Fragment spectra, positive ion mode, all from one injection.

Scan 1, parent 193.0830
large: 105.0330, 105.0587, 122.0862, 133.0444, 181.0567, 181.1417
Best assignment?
Tentative composition C9H14NaO3+. Another ion of the same compound would help confirm this. tR 3.9 min.

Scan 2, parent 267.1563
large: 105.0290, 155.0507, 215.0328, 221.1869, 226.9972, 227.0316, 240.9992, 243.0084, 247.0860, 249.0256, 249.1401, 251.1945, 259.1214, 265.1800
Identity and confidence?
Composition C15H23O4+; not identified further. A better scan would help confirm this. tR 3.6 min.

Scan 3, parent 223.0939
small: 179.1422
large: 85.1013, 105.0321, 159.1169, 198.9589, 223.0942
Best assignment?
Tentative composition C12H15O4+. A better scan would help confirm this. tR 3.4 min.

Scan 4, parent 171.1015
small: 81.0691 [C6H9+ (C3H6O3 lost)], 152.1139
large: 97.0818, 97.0998 [C7H13+ (C2H2O3 lost)], 111.0441 [C6H7O2+ (C3H8O lost)], 129.0309, 129.0592, 130.0531, 134.9458, 171.1005 [C9H15O3+ (precursor)]
Best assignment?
Tentative composition C9H15O3+. Estimated probability 0.66. tR 3.9 min.

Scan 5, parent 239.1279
small: 84.9594, 141.0119, 179.1011, 211.9434, 223.1817, 235.0804
large: 105.0361, 163.0504, 163.0761 [C10H11O2+ (C3H8O2 lost)], 164.0803
Best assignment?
Ion C13H19O4+, likely [M+H]+ of C13H18O4; structure open. Class: Benzene and substituted derivatives. A better scan would help confirm this. Estimated probability 0.93. tR 3.8 min.
Possible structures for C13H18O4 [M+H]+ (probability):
  17% 1-(2-hydroxypropoxy)propan-2-yl benzoate, CC(O)COCC(C)OC(=O)c1ccccc1
  8% 1-(1-hydroxypropan-2-yloxy)propan-2-yl benzoate, CC(CO)OCC(C)OC(=O)c1ccccc1
  8% 2-(2-hydroxypropoxy)propyl benzoate, CC(O)COC(C)COC(=O)c1ccccc1
  5% 3-(3-hydroxypropoxy)propyl benzoate, O=C(OCCCOCCCO)c1ccccc1
  4% 2-(1-hydroxypropan-2-yloxy)propyl benzoate, CC(CO)OC(C)COC(=O)c1ccccc1
  58% none of these

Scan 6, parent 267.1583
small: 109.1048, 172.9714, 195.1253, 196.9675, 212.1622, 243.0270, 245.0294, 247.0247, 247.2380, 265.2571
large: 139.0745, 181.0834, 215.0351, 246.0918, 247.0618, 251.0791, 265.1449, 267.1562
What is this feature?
Tentative composition C15H23O4+. A better scan would help confirm this. tR 3.7 min.

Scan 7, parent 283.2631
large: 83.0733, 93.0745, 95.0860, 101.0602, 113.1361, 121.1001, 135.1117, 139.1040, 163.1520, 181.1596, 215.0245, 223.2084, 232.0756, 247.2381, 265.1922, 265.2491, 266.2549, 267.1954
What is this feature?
Tentative composition C18H35O2+. Much of the strong signal is not assigned to this ion. tR 3.6 min.

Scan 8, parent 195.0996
small: 105.0336 [C7H5O+ (C4H10O2 lost)], 153.9632
large: 136.1184, 151.0400 [C8H7O3+ (C3H8 lost)], 195.1007 [C11H15O3+ (precursor)]
Annotation?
Ion C11H15O3+, likely [M+H]+ of C11H14O3; structure open. A better scan would help confirm this. Estimated probability 0.89. tR 3.7 min.
Possible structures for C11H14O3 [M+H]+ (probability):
  40% Tert-Butyl peroxybenzoate, CC(C)(C)OOC(=O)c1ccccc1
  5% 3,4-dihydroxy-2-methyl-1-phenylbutan-1-one, CC(C(=O)c1ccccc1)C(O)CO
  3% 4-hydroxy-3-methoxy-1-phenylbutan-1-one, COC(CO)CC(=O)c1ccccc1
  52% none of these

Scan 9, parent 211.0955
small: 151.1111, 193.1293
large: 105.0334 [C7H5O+ benzoyl], 149.0599 [C9H9O2+ (*CCOC(=O)c1ccccc1)], 150.0619, 211.0943 [C11H15O4+ (precursor)]
Which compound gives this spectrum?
Likely 2-(2-Hydroxyethoxy)ethyl benzoate, O=C(OCCOCCO)c1ccccc1 (C11H14O4, [M+H]+). Class: Benzene and substituted derivatives. Estimated probability 0.74. tR 3.7 min.
Possible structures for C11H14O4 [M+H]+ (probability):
  74% 2-(2-Hydroxyethoxy)ethyl benzoate, O=C(OCCOCCO)c1ccccc1
  26% none of these

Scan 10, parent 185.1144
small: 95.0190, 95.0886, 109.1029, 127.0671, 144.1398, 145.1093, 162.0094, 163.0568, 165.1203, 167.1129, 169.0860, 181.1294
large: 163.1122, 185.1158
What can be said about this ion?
By mass alone: 109.1029 C8H13+. Formula: undetermined. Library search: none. tR 3.6 min.

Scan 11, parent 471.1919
small: 221.0105, 229.0719 [C10H13O6+], 232.9972, 234.0866, 259.0989 [C15H15O4+], 265.1070, 275.1462, 298.2279, 337.0697, 408.5038, 446.8987
large: 233.0740, 261.0763, 261.1087 [C13H18NaO4+], 262.1096
What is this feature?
Ion C24H32NaO8+, likely [M+Na]+ of C24H32O8; structure open. A better scan would help confirm this. Estimated probability 0.77. tR 3.5 min.

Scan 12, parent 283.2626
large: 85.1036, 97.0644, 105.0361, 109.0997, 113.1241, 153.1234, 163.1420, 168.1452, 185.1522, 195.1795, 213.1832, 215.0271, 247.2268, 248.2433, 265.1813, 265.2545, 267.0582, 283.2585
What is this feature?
Composition C18H35O2+; not identified further. Much of the strong signal is not assigned to this ion. tR 3.5 min.

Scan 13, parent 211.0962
small: 105.0068, 111.0801 [C7H11O+], 148.9780, 192.1157
large: 105.0350 [C7H5O+ benzoyl], 149.0281, 149.0598 [C9H9O2+ (*CCOC(=O)c1ccccc1)], 150.0611
Identity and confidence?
Likely 2-(2-Hydroxyethoxy)ethyl benzoate, O=C(OCCOCCO)c1ccccc1 (C11H14O4, [M+H]+). Class: Benzene and substituted derivatives. A better scan would help confirm this. Estimated probability 0.77. tR 3.7 min.
Possible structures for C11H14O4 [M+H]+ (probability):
  77% 2-(2-Hydroxyethoxy)ethyl benzoate, O=C(OCCOCCO)c1ccccc1
  23% none of these

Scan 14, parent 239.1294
small: 109.0882, 164.0773, 203.0659, 237.2206
large: 105.0336 [C7H5O+], 115.0081, 123.1228, 163.0755 [C10H11O2+ (C3H8O2 lost)], 239.1266 [C13H19O4+ (precursor)]
What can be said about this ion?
Ion C13H19O4+, likely [M+H]+ of C13H18O4; structure open. Class: Benzene and substituted derivatives. A better scan would help confirm this. Estimated probability 0.87. tR 3.7 min.
Possible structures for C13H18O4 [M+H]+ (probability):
  29% 1-(2-hydroxypropoxy)propan-2-yl benzoate, CC(O)COCC(C)OC(=O)c1ccccc1
  10% 3-(3-hydroxypropoxy)propyl benzoate, O=C(OCCCOCCCO)c1ccccc1
  5% 2-(2-hydroxypropoxy)propyl benzoate, CC(O)COC(C)COC(=O)c1ccccc1
  5% 1-(1-hydroxypropan-2-yloxy)propan-2-yl benzoate, CC(CO)OCC(C)OC(=O)c1ccccc1
  3% 2-(1-hydroxypropan-2-yloxy)propyl benzoate, CC(CO)OC(C)COC(=O)c1ccccc1
  48% none of these

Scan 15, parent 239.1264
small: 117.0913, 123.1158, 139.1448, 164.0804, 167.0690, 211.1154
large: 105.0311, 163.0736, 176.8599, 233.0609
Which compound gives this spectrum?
Tentative composition C13H19O4+. A better scan would help confirm this. Much of the strong signal is not assigned to this ion. tR 3.8 min.

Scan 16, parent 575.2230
small: 265.1458 [C15H21O4+], 337.0473, 366.1086
large: 261.1073 [C13H18NaO4+], 337.1031 [C18H18NaO5+], 338.1055, 365.1369, 366.1464
What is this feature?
Ion C31H36NaO9+, likely [M+Na]+ of C31H36O9; structure open. Estimated probability 0.77. tR 3.7 min.

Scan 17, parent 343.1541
small: 106.0382
large: 105.0333 [C7H5O+], 163.0740 [C10H11O2+], 164.0804
Annotation?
Tentatively Di(propylene glycol) dibenzoate, CC(COCC(C)OC(=O)c1ccccc1)OC(=O)c1ccccc1 (C20H22O5, [M+H]+). A better scan would help confirm this. Estimated probability 0.56. tR 3.8 min.
Possible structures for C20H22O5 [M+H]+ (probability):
  56% Di(propylene glycol) dibenzoate, CC(COCC(C)OC(=O)c1ccccc1)OC(=O)c1ccccc1
  7% 2-(2-benzoyloxypropoxy)propyl benzoate, CC(COC(=O)c1ccccc1)OCC(C)OC(=O)c1ccccc1
  6% 3-(3-benzoyloxypropoxy)propyl benzoate, O=C(OCCCOCCCOC(=O)c1ccccc1)c1ccccc1
  31% none of these

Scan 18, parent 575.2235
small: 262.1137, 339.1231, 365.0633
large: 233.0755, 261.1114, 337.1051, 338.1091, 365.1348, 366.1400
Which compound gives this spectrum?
Ion C31H36NaO9+, likely [M+Na]+ of C31H36O9; structure open. Estimated probability 0.78. tR 3.8 min.

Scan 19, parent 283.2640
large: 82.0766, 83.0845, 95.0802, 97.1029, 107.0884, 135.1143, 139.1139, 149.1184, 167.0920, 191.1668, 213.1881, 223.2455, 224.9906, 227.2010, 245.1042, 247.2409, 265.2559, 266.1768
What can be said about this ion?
Tentative composition C18H35O2+. Much of the strong signal is not assigned to this ion. tR 4.0 min.

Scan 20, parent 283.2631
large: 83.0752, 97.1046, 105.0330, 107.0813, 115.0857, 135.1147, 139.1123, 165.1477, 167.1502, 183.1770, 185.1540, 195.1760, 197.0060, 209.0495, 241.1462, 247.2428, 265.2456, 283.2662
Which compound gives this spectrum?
Tentative composition C18H35O2+. Much of the strong signal is not assigned to this ion. tR 3.5 min.

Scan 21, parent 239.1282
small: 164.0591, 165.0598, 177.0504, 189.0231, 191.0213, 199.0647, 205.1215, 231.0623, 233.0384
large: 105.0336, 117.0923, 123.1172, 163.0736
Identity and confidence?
Composition C13H19O4+; not identified further. A better scan would help confirm this. Much of the strong signal is not assigned to this ion. tR 3.8 min.

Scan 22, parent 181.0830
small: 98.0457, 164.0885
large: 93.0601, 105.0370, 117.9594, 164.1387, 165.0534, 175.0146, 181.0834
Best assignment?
Tentative composition C6H9N6O+. A better scan would help confirm this. tR 3.6 min.

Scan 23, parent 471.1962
small: 159.0681, 175.0893, 234.0827, 247.0660, 262.0724, 279.0974 [C16H16NaO3+], 281.0349, 299.9959, 335.0748, 340.1860, 362.9930, 373.1588 [C19H26NaO6+ (C5H6O2 lost)], 423.0632
large: 233.0349, 233.0789, 261.1100, 262.1136, 263.1115
Which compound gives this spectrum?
Ion C24H32NaO8+, likely [M+Na]+ of C24H32O8; structure open. Estimated probability 0.77. tR 3.4 min.

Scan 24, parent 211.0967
large: 105.0347 [C7H5O+ benzoyl], 149.0593 [C9H9O2+ (*CCOC(=O)c1ccccc1)], 150.0634, 211.0963 [C11H15O4+ (precursor)]
What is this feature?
Likely 2-(2-Hydroxyethoxy)ethyl benzoate, O=C(OCCOCCO)c1ccccc1 (C11H14O4, [M+H]+). Class: Benzene and substituted derivatives. Estimated probability 0.75. tR 3.8 min.
Possible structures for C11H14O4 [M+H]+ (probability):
  75% 2-(2-Hydroxyethoxy)ethyl benzoate, O=C(OCCOCCO)c1ccccc1
  25% none of these

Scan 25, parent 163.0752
small: 90.0680, 101.0970, 102.1047, 108.0949, 134.9348
large: 105.0343 [C7H5O+ (C3H6O lost)], 163.0751 [C10H11O2+ (precursor)]
Annotation?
Tentative composition C10H11O2+. Estimated probability 0.65. tR 3.8 min.
Possible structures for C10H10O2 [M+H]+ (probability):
  16% 1-(7-methoxycyclohepta-1,3,4,6-tetraen-1-yl)ethanone, COC1=CC=C=CC=C1C(C)=O
  11% Benzoylacetone, CC(=O)CC(=O)c1ccccc1
  10% Allyl benzoate, C=CCOC(=O)c1ccccc1
  63% none of these

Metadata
Acquired on: maXis
Run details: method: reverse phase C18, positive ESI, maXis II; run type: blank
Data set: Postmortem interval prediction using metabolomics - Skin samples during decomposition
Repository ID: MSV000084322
